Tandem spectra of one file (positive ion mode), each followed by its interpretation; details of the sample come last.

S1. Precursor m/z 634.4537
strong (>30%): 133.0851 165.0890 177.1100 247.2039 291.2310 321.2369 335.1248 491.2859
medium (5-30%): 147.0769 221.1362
Tentative composition C33H64NO10+. This scan alone may not settle the call. Retention 7.1 min.

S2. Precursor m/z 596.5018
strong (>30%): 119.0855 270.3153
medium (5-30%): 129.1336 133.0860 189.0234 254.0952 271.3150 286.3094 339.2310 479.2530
Low-mass fragments fit 133.0860 C6H13O3+, 119.0855 C9H11+. Candidate ion formulas, none certain: C39H66NO3+ 0.29. Retention 7.5 min.

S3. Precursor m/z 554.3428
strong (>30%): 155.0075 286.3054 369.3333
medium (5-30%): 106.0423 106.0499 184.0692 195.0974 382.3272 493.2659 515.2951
Tentative composition C26H53NO9P+. Retention 7.7 min.

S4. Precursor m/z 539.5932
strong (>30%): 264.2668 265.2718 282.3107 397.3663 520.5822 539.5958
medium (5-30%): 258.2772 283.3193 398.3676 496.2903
Tentative composition C36H76NO+. The selected precursor is its M+1 isotope peak. Retention 8.6 min.

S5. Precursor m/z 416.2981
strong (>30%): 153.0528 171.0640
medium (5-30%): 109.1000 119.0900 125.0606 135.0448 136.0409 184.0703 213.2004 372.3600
Tentative composition C22H42NO6+. The call may need more than this one scan. Some main peaks are unassigned, so the spectrum may be mixed. Retention 8.3 min.

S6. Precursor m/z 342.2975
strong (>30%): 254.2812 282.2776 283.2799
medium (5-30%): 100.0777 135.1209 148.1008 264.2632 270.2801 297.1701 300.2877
Ion formula C20H40NO3+; adduct and structure open. Some main peaks are unassigned, so the spectrum may be mixed. Retention 7.8 min.

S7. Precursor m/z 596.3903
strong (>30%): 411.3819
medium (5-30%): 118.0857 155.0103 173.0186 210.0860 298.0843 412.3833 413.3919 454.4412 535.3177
Probably LPS 23:0, C29H58NO9P, as [M+H]+. Retention 8.9 min.

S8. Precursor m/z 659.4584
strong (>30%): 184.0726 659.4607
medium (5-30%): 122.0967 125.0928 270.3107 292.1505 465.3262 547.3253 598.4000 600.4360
Low-mass fragments fit 122.0967 C8H12N+. Retention 9.3 min.

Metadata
Sample origin: Homo sapiens
Instrument: maXis
Dose: pH 7.5
Clinical group: cystic fibrosis
Treatment: culture in medium at set pH
Material: cystic fibrosis sputum
Dataset: WinCF pH Experiment Dec 2015
Tags: Cystic Fibrosis
Repository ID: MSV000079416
